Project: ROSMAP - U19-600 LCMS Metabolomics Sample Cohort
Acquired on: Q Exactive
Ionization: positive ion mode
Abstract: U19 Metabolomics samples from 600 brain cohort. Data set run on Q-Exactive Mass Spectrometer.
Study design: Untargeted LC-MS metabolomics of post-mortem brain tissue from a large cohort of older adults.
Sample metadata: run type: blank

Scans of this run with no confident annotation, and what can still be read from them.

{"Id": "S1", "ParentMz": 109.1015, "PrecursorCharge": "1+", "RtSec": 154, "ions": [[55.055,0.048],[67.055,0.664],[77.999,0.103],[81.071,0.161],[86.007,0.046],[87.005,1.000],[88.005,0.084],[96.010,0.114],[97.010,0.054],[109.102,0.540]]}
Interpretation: The ion is C8H13+. A better scan would help confirm this.

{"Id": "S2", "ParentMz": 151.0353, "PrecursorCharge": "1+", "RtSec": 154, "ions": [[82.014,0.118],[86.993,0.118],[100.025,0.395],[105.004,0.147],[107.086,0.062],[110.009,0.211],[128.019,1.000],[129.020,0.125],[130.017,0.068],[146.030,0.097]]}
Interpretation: Likely magnesium adduct ion: MgC5H7N2O2+.

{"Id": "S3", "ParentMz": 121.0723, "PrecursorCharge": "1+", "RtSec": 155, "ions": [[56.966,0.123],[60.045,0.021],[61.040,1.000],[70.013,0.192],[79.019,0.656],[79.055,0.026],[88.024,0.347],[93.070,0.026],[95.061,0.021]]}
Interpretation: Tentative composition C2H9N4O2+. Some main peaks are unassigned, so the spectrum may be mixed.

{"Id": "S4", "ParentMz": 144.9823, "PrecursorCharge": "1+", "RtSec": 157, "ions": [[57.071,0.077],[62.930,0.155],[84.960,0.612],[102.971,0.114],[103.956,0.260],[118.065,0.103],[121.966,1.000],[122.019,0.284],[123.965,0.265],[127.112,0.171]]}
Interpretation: Likely iron adduct ion: FeC3H7NO2+.

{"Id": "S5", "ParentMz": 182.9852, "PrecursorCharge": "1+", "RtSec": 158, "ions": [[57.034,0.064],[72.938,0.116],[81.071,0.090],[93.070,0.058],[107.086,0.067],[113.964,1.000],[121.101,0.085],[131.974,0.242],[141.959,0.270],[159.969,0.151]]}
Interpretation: Reads as inorganic or metal-containing ion.

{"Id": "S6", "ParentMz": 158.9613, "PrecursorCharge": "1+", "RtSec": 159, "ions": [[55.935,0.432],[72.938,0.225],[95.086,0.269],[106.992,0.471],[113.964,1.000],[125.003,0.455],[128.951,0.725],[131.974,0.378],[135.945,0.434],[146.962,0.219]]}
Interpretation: Reads as inorganic or metal-containing ion.

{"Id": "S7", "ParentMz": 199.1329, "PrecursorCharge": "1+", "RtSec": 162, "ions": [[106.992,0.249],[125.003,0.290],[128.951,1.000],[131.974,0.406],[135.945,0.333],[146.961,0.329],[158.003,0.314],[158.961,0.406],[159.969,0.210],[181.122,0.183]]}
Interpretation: Tentative composition C11H19O3+. A better scan would help confirm this. Some main peaks are unassigned, so the spectrum may be mixed.

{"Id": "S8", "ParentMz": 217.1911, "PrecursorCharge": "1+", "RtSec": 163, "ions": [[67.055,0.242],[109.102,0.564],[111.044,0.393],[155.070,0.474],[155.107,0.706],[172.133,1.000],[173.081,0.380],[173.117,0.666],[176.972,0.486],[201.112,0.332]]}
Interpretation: Tentative composition C11H25N2O2+. Another ion of the same compound would help confirm this.

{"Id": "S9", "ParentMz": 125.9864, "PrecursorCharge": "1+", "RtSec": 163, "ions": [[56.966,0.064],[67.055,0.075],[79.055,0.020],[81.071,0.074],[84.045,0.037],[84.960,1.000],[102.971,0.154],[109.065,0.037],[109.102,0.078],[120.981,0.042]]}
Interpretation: Likely calcium adduct ion: CaC3H4NO2+.

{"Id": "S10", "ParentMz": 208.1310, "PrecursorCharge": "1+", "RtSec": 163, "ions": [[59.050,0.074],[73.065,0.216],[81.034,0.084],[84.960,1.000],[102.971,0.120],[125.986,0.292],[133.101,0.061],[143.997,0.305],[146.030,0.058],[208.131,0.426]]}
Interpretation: By mass alone: 73.065 C4H9O+.

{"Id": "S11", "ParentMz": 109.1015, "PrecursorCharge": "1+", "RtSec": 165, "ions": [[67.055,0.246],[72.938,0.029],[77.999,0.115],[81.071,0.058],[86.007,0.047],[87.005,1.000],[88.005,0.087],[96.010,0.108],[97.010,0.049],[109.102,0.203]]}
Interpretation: The ion is C8H13+. A better scan would help confirm this. Some main peaks are unassigned, so the spectrum may be mixed.

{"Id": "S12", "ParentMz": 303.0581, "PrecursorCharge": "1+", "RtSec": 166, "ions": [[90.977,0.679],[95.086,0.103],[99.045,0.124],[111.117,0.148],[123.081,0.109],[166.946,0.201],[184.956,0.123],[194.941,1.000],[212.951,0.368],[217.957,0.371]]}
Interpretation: By mass alone: 123.081 C8H11O+, 99.045 C5H7O2+, 95.086 C7H11+.

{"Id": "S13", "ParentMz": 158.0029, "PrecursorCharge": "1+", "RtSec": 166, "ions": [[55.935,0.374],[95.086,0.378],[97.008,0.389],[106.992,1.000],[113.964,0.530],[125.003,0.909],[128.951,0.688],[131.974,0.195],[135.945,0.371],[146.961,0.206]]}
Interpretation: Likely iron adduct ion: FeC5H10O2+.

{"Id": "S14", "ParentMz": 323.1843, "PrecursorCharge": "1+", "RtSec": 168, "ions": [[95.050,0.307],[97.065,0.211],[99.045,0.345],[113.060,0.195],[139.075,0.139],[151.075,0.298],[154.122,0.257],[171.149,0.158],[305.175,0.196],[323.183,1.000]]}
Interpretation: Mass differences fit H2O to 305.175. By mass alone: 171.149 C9H19N2O+, 113.060 C6H9O2+, 99.045 C5H7O2+, 97.065 C6H9O+, 95.050 C6H7O+.

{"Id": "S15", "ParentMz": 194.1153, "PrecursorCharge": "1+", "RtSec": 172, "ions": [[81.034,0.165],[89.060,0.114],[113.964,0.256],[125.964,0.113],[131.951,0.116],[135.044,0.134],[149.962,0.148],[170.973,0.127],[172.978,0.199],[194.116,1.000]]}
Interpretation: Reads as inorganic or metal-containing ion. A better scan would help confirm this.

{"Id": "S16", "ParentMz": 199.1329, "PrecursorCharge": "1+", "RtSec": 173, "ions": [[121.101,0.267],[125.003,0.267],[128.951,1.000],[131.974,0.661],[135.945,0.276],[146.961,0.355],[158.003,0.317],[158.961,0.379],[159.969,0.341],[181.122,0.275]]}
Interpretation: Ion C11H19O3+, likely [M+H]+ of C11H18O3; structure open. Some main peaks are unassigned, so the spectrum may be mixed.

{"Id": "S17", "ParentMz": 246.1702, "PrecursorCharge": "1+", "RtSec": 174, "ions": [[95.086,0.161,"C7H11+ (loss of C5H13NO4)"],[107.086,0.132,"C8H11+ (loss of C4H13NO4)"],[109.065,0.228,"C7H9O+ (loss of C5H15NO3)"],[124.087,1.000],[147.117,0.122,"C11H15+ (loss of CH9NO4)"],[163.002,0.136],[169.086,0.252,"C9H13O3+ (loss of C3H11NO)"],[184.133,0.141,"C10H18NO2+ (loss of C2H6O2)"],[193.122,0.194,"C12H17O2+ (loss of 2 H2O + NH3)"],[211.133,0.204,"C12H19O3+ (loss of H2O + NH3)"]]}
Interpretation: Ion C12H24NO4+, likely [M+NH4]+ of C12H20O4; structure open.

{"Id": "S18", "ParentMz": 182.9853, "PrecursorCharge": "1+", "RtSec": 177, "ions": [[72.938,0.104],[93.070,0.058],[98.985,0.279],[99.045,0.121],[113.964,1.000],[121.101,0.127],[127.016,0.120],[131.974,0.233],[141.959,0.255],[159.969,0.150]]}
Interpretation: Reads as inorganic or metal-containing ion.

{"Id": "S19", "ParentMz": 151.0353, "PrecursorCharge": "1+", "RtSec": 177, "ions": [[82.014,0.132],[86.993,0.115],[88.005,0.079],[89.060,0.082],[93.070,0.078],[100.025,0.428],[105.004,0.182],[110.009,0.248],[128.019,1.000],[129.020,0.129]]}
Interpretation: Likely magnesium adduct ion: MgC5H7N2O2+.

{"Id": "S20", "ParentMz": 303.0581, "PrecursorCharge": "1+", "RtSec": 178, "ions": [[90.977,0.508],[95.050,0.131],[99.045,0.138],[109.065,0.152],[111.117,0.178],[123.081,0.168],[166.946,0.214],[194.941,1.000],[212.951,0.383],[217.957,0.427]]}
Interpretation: By mass alone: 123.081 C8H11O+, 109.065 C7H9O+, 99.045 C5H7O2+, 95.050 C6H7O+.

{"Id": "S21", "ParentMz": 253.1422, "PrecursorCharge": "1+", "RtSec": 180, "ions": [[71.050,0.201,"C4H7O+ (loss of C8H15NaO3)"],[81.071,0.330,"C6H9+ (loss of C6H13NaO4)"],[93.070,0.288,"C7H9+ (loss of C5H13NaO4)"],[95.050,0.208,"C6H7O+ (loss of C6H15NaO3)"],[95.086,0.334,"C7H11+ (loss of C5H11NaO4)"],[123.081,0.207,"C8H11O+ (loss of C4H11NaO3)"],[137.096,0.244,"C9H13O+ (loss of C3H9NaO3)"],[179.107,0.205,"C11H15O2+ (loss of CH7NaO2)"],[237.149,0.245],[253.141,1.000,"precursor"]]}
Interpretation: Tentative composition C12H22NaO4+.
Candidates for C12H22O4 [M+Na]+, with the chance of each: 0.21 Dodecanedioic acid, O=C(O)CCCCCCCCCCC(=O)O; 0.79 something else

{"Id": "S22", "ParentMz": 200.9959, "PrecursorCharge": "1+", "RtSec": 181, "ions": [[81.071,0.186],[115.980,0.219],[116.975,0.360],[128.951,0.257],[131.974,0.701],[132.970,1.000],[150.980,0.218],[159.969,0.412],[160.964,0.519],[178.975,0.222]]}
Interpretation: Reads as inorganic or metal-containing ion.

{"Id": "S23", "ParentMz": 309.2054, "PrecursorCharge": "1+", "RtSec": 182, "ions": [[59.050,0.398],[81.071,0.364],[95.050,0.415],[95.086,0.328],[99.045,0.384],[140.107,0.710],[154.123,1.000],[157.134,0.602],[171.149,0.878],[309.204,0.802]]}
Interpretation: By mass alone: 171.149 C9H19N2O+, 157.134 C8H17N2O+, 99.045 C5H7O2+, 95.086 C7H11+, 95.050 C6H7O+, 81.071 C6H9+.

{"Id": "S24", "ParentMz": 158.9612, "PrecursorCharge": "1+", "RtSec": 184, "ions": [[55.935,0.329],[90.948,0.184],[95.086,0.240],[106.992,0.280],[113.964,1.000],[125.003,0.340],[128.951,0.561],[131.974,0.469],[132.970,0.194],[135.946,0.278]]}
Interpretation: Reads as inorganic or metal-containing ion.

{"Id": "S25", "ParentMz": 344.2437, "PrecursorCharge": "1+", "RtSec": 184, "ions": [[81.070,0.233,"C6H9+"],[95.050,0.231,"C6H7O+"],[123.081,0.201,"C8H11O+"],[127.076,0.207,"C7H11O2+"],[194.941,1.000],[212.951,0.303],[217.957,0.792],[273.185,0.256,"C18H25O2+ (loss of H9NO3)"],[291.196,0.670,"C18H27O3+ (loss of 2 H2O + NH3)"],[309.206,0.287]]}
Interpretation: Ion C18H34NO5+, likely [M+NH4]+ of C18H30O5; structure open.

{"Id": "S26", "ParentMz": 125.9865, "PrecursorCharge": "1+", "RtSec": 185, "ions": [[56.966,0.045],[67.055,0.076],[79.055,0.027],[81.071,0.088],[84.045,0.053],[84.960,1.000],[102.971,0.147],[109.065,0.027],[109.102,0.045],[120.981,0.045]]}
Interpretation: Likely calcium adduct ion: CaC3H4NO2+.

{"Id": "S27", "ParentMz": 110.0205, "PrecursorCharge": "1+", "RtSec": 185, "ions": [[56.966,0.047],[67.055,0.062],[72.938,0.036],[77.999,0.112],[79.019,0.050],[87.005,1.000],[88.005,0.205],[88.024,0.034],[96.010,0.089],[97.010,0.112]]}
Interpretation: Likely magnesium adduct ion: MgC2H4N3O+.

{"Id": "S28", "ParentMz": 363.2380, "PrecursorCharge": "1+", "RtSec": 187, "ions": [[71.050,0.197,"C4H7O+"],[81.071,0.245,"C6H9+"],[95.086,0.241,"C7H11+"],[97.065,0.237,"C6H9O+"],[99.045,0.190,"C5H7O2+"],[109.065,0.508,"C7H9O+"],[123.081,0.260,"C8H11O+"],[194.115,0.222],[291.195,1.000],[292.199,0.236]]}
Interpretation: Ion C18H35O7+, likely [M+H]+ of C18H34O7; structure open.

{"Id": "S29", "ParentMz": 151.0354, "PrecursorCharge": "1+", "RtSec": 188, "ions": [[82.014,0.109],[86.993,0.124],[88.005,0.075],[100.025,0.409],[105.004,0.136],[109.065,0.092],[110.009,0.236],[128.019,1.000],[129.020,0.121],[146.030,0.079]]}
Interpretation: Likely magnesium adduct ion: MgC5H7N2O2+.

{"Id": "S30", "ParentMz": 267.1956, "PrecursorCharge": "1+", "RtSec": 189, "ions": [[81.071,0.402,"C6H9+ (loss of C10H18O3)"],[85.065,0.355,"C5H9O+ (loss of C11H18O2)"],[95.086,0.558,"C7H11+ (loss of C9H16O3)"],[107.086,0.388,"C8H11+ (loss of C8H16O3)"],[109.102,0.375,"C8H13+ (loss of C8H14O3)"],[121.101,0.388,"C9H13+ (loss of C7H14O3)"],[133.101,0.438,"C10H13+ (loss of C6H14O3)"],[245.047,1.000],[249.185,0.466,"C16H25O2+ (loss of H2O)"],[267.195,0.479,"precursor"]]}
Interpretation: Ion C16H27O3+, likely [M+H]+ of C16H26O3; structure open.
